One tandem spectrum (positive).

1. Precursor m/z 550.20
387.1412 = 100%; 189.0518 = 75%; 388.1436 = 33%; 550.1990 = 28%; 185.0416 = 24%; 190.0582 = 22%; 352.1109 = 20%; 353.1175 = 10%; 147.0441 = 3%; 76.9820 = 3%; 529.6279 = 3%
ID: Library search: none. No confident formula. tR 1.6 min.

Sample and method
Source: Euphorbiaceae
MS platform: Q-Exactive Plus
Preparation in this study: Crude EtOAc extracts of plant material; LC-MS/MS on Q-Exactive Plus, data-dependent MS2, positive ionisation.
Method: Q-Exactive Plus, ddMS2, positive mode
Setting: New Caledonia
Material: plant crude extract
Extract: ethyl acetate
Title: New Caledonian Euphorbiaceae part2
